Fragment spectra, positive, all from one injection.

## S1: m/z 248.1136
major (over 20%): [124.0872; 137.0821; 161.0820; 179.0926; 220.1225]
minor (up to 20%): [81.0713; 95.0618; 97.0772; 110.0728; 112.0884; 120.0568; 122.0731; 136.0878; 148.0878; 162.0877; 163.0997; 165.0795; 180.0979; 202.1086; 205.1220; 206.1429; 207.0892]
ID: Ion formula probably C11H14N5O2+. Estimated probability 0.61. Elutes at 6.7 min.
Assigned peaks: 122.0731 C8H10O+•; 124.0872 C6H10N3+ loss of C5H4N2O2; 136.0878 C7H10N3+ loss of C4H4N2O2; 137.0821 C6H9N4+ loss of C5H5NO2; 148.0878 C8H10N3+ loss of C3H4N2O2; 161.0820 C8H9N4+ loss of C3H5NO2; 179.0926 C8H11N4O+ loss of C3H3NO; 202.1086 C10H12N5+ loss of CH2O2

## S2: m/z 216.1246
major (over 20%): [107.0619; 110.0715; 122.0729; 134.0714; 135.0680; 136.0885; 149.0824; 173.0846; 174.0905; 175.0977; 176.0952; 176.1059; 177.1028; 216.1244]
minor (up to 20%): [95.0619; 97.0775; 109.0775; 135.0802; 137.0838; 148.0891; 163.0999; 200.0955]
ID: Ion formula C11H14N5+; adduct and structure open. A better scan would help confirm this. Elutes at 6.7 min.

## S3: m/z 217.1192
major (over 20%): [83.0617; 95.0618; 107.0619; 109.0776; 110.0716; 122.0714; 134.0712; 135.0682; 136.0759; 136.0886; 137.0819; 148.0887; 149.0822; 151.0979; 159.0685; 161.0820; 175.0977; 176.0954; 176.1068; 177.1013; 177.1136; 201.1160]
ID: Small ions: 151.0979 C7H11N4+, 149.0822 C7H9N4+, 134.0712 C7H8N3+, 122.0714 C6H8N3+. No formula scored well. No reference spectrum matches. Elutes at 6.5 min.

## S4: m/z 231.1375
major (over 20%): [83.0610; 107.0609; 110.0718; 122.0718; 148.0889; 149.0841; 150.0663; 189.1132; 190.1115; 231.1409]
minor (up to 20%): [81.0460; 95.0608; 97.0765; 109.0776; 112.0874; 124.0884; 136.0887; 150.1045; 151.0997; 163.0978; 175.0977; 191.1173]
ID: Small ions: 97.0765 C5H9N2+, 95.0608 C5H7N2+, 83.0610 C4H7N2+. No formula scored well. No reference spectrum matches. Elutes at 6.8 min.

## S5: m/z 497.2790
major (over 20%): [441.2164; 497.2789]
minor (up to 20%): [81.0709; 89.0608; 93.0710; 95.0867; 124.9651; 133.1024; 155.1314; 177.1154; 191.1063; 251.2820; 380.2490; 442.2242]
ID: C28H43NaO4P+; most likely C28H43O4P as [M+Na]+. No structure assigned. Likely class: Organic phosphoric acids and derivatives. Another ion of the same compound would help confirm this. Estimated probability 0.84. Elutes at 6.4 min.
Assigned peaks: 441.2164 C24H35NaO4P+ loss of C4H8; 442.2242 C24H36NaO4P+•; 497.2789 C28H43NaO4P+ precursor

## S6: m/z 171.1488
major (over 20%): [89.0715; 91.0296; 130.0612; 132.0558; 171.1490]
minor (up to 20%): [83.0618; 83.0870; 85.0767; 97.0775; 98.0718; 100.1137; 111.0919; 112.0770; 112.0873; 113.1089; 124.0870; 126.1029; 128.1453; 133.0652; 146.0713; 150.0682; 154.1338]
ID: Ion formula probably C9H19N2O+. The call may need more than this one scan. Elutes at 6.7 min.

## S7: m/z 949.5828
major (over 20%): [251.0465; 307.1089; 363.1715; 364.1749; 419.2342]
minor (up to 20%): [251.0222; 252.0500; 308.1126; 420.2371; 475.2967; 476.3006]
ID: Ion formula probably C56H87O8P2+. Estimated probability 0.68. Elutes at 6.4 min.
Assigned peaks: 251.0465 C12H12O4P+; 307.1089 C16H20O4P+; 363.1715 C20H28O4P+
Ranked candidates for C28H43O4P [2M+H]+: bis(2,4-ditert-butylphenyl) hydrogen phosphate, CC(C)(C)c1ccc(OP(=O)(O)Oc2ccc(C(C)(C)C)cc2C(C)(C)C)c(C(C)(C)C)c1 (0.30); none of these (0.70)

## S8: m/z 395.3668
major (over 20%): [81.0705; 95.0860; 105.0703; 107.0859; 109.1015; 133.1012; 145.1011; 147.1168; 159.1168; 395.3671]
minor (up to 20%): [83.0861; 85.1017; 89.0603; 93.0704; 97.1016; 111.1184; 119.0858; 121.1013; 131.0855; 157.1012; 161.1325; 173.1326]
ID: Ion formula probably C29H47+. Likely class: Steroids and steroid derivatives. Estimated probability 0.88. Elutes at 6.3 min.
Assigned peaks: 81.0705 C6H9+; 83.0861 C6H11+; 85.1017 C6H13+; 93.0704 C7H9+; 95.0860 C7H11+; 97.1016 C7H13+; 105.0703 C8H9+; 107.0859 C8H11+; 109.1015 C8H13+; 119.0858 C9H11+; 131.0855 C10H11+; 145.1011 C11H13+; 147.1168 C11H15+; 157.1012 C12H13+; 159.1168 C12H15+; 161.1325 C12H17+; 173.1326 C13H17+; 395.3671 C29H47+ precursor
Ranked candidates: Ikshusterol, CCC(CCC(C)C1CCC2C3C(O)C=C4CC(O)CCC4(C)C3CCC12C)C(C)C as [M+H-2H2O]+ (0.19); Stigmast-4-ene-3,6-diol, CCC(CCC(C)C1CCC2C3CC(O)C4=CC(O)CCC4(C)C3CCC12C)C(C)C as [M+H-2H2O]+ (0.04); CCC(CCC(C)C1CCC2C3C=CC4=CC=CCC4(C)C3CCC12C)C(C)C as [M+H]+ (0.04); none of these (0.73)

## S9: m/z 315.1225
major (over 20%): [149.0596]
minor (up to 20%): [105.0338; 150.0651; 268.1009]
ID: Likely Diethylene glycol dibenzoate, O=C(OCCOCCOC(=O)c1ccccc1)c1ccccc1 or a close isomer (C18H18O5, [M+H]+). Estimated probability 0.89. Elutes at 6.5 min.
Assigned peaks: 105.0338 C7H5O+; 149.0596 C9H9O2+ loss of C9H10O3
Ranked candidates for C18H18O5 [M+H]+: Diethylene glycol dibenzoate, O=C(OCCOCCOC(=O)c1ccccc1)c1ccccc1 (0.42); none of these (0.58)

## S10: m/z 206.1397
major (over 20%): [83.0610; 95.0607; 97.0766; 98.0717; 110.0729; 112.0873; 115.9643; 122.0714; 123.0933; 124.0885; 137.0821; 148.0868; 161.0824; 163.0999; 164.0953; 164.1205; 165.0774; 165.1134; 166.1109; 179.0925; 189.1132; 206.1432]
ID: Losses from the precursor: NH3 to 189.1132, C2H7N to 161.0824. Small ions: 165.1134 C8H13N4+, 161.0824 C8H9N4+, 148.0868 C8H10N3+, 137.0821 C6H9N4+, 122.0714 C6H8N3+, 97.0766 C5H9N2+, 95.0607 C5H7N2+, 83.0610 C4H7N2+. No formula scored well. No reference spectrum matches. Elutes at 6.5 min.

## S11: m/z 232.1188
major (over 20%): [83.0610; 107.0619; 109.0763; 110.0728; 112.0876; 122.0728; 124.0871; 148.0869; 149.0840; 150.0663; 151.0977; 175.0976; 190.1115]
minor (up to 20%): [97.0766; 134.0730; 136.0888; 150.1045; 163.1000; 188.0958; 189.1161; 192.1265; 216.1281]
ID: Ion formula probably C11H14N5O+. Another ion of the same compound would help confirm this. Estimated probability 0.86. Elutes at 6.7 min.
Assigned peaks: 83.0610 C4H7N2+ loss of C7H7N3O; 97.0766 C5H9N2+ loss of C6H5N3O; 109.0763 C6H9N2+ loss of C5H5N3O; 112.0876 C5H10N3+ loss of C6H4N2O; 122.0728 C8H10O+•; 124.0871 C6H10N3+ loss of C5H4N2O; 148.0869 C8H10N3+ loss of C3H4N2O; 149.0840 C9H11NO+•; 150.0663 C7H8N3O+ loss of C4H6N2; 151.0977 C7H11N4+ loss of C4H3NO; 175.0976 C9H11N4+ loss of C2H3NO

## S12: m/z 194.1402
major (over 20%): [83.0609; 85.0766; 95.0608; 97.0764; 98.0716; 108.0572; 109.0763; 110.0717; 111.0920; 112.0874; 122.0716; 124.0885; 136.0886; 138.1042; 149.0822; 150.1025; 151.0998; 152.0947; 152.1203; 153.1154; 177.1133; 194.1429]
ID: Losses from the precursor: NH3 to 177.1133, C2H7N to 149.0822. Small ions: 150.1025 C8H12N3+, 149.0822 C7H9N4+, 111.0920 C6H11N2+, 109.0763 C6H9N2+, 97.0764 C5H9N2+, 95.0608 C5H7N2+, 85.0766 C4H9N2+, 83.0609 C4H7N2+. No formula scored well. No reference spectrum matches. Elutes at 6.5 min.

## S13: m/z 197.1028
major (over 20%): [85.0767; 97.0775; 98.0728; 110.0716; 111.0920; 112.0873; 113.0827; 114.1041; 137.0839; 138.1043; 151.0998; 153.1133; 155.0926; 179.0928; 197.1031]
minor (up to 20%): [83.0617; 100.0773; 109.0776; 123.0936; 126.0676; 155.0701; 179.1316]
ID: C8H13N4O2+; most likely C8H12N4O2 as [M+H]+. No structure assigned. Elutes at 6.7 min.

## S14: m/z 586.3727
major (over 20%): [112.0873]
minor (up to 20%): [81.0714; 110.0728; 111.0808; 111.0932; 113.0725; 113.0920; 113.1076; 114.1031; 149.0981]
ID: Small ions: 113.1076 C6H13N2+, 111.0808 C7H11O+. No formula scored well. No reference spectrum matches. Elutes at 6.4 min.

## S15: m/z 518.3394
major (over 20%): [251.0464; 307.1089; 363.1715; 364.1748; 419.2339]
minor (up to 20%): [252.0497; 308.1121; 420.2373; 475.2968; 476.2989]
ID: Ion formula probably C30H49NO4P+. Estimated probability 0.70. Elutes at 6.4 min.
Assigned peaks: 251.0464 C12H12O4P+; 307.1089 C16H20O4P+; 363.1715 C20H28O4P+ loss of C10H21N; 419.2339 C24H36O4P+ loss of C6H13N; 475.2968 C28H44O4P+ loss of C2H5N

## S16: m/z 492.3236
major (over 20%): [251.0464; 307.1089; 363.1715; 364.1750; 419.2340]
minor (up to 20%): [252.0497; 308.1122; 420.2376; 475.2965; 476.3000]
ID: Tentatively bis(2,4-ditert-butylphenyl) hydrogen phosphate, CC(C)(C)c1ccc(OP(=O)(O)Oc2ccc(C(C)(C)C)cc2C(C)(C)C)c(C(C)(C)C)c1 (C28H43O4P, [M+NH4]+). Likely class: Organic phosphoric acids and derivatives. Estimated probability 0.64. Elutes at 6.4 min.
Assigned peaks: 251.0464 C12H12O4P+; 307.1089 C16H20O4P+ loss of C12H27N; 363.1715 C20H28O4P+ loss of C8H19N; 419.2340 C24H36O4P+ loss of C4H11N; 475.2965 C28H44O4P+ loss of NH3
Ranked candidates for C28H43O4P [M+NH4]+: bis(2,4-ditert-butylphenyl) hydrogen phosphate, CC(C)(C)c1ccc(OP(=O)(O)Oc2ccc(C(C)(C)C)cc2C(C)(C)C)c(C(C)(C)C)c1 (0.64); bis(2,6-ditert-butylphenyl) hydrogen phosphate, CC(C)(C)c1cccc(C(C)(C)C)c1OP(=O)(O)Oc1c(C(C)(C)C)cccc1C(C)(C)C (0.04); bis(3,5-ditert-butylphenyl) hydrogen phosphate, CC(C)(C)c1cc(OP(=O)(O)Oc2cc(C(C)(C)C)cc(C(C)(C)C)c2)cc(C(C)(C)C)c1 (0.03); none of these (0.29)

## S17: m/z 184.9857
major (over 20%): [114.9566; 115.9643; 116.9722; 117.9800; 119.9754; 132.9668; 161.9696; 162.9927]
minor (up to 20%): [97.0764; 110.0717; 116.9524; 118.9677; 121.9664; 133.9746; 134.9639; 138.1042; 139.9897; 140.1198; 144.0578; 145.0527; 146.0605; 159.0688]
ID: Likely inorganic or metal-containing ion. Estimated probability 0.80. Elutes at 6.6 min.

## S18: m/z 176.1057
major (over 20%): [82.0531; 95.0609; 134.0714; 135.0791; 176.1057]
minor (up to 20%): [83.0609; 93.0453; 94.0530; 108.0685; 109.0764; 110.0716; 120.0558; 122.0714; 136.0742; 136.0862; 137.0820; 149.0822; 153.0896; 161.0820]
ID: Small ions: 137.0820 C6H9N4+, 134.0714 C7H8N3+, 122.0714 C6H8N3+, 120.0558 C6H6N3+. No formula scored well. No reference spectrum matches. Elutes at 6.4 min.

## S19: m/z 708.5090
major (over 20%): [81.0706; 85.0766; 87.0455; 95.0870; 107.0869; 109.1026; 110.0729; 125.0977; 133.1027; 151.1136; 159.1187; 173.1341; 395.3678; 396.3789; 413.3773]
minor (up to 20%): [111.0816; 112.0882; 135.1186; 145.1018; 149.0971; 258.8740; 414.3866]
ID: Small ions: 145.1018 C11H13+, 85.0766 C4H9N2+, 81.0706 C6H9+. No formula scored well. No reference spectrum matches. Elutes at 6.3 min.

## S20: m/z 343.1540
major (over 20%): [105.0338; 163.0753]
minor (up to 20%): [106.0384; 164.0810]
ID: Tentatively Di(propylene glycol) dibenzoate, CC(COCC(C)OC(=O)c1ccccc1)OC(=O)c1ccccc1 (C20H22O5, [M+H]+). Likely class: Benzene and substituted derivatives. Estimated probability 0.61. Elutes at 6.5 min.
Assigned peaks: 105.0338 C7H5O+; 163.0753 C10H11O2+ loss of C10H12O3
Ranked candidates for C20H22O5 [M+H]+: Di(propylene glycol) dibenzoate, CC(COCC(C)OC(=O)c1ccccc1)OC(=O)c1ccccc1 (0.61); 2-(2-benzoyloxypropoxy)propyl benzoate, CC(COC(=O)c1ccccc1)OCC(C)OC(=O)c1ccccc1 (0.11); 3-(3-benzoyloxypropoxy)propyl benzoate, O=C(OCCCOCCCOC(=O)c1ccccc1)c1ccccc1 (0.10); 2-(1-benzoyloxypropan-2-yloxy)propyl benzoate, CC(COC(=O)c1ccccc1)OC(C)COC(=O)c1ccccc1 (0.09); none of these (0.09)

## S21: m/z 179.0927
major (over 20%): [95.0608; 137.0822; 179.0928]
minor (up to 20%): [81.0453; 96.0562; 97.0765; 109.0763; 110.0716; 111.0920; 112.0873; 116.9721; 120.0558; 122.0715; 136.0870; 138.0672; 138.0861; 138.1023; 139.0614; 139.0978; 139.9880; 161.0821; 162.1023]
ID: C8H11N4O+; most likely C8H10N4O as [M+H]+. No structure assigned. Estimated probability 0.84. Elutes at 6.3 min.
Assigned peaks: 81.0453 C4H5N2+ loss of C4H6N2O; 95.0608 C5H7N2+ loss of C3H4N2O; 96.0562 C4H6N3+ loss of C4H5NO; 97.0765 C5H9N2+ loss of C3H2N2O; 109.0763 C6H9N2+ loss of C2H2N2O; 110.0716 C5H8N3+ loss of C3H3NO; 111.0920 C6H11N2+ loss of C2N2O; 112.0873 C5H10N3+ loss of C3HNO; 120.0558 C6H6N3+ loss of C2H5NO; 122.0715 C6H8N3+ loss of C2H3NO; 136.0870 C7H10N3+ loss of HNCO; 137.0822 C6H9N4+ loss of C2H2O; 138.0672 C6H8N3O+ loss of C2H3N; 139.0614 C5H7N4O+ loss of C3H4; 161.0821 C8H9N4+ loss of H2O; 179.0928 C8H11N4O+ precursor

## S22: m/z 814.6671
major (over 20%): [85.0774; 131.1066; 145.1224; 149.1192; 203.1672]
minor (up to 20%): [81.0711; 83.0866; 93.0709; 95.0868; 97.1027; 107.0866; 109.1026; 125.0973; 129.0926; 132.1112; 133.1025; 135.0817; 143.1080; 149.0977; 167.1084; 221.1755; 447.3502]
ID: Small ions: 145.1224 C8H17O2+, 131.1066 C7H15O2+. No formula scored well. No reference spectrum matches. Elutes at 6.4 min.

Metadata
Species named by the depositors: Bike
Mass spectrometer: Q Exactive
Study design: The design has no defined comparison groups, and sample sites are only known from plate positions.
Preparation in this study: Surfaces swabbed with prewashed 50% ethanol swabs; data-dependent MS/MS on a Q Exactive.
This injection: material: swab of bike, helmet or lock surface; setting: bike and helmet surfaces; extract: 50% ethanol swab
Data set: Wide MS Course Human Habitat Group 1
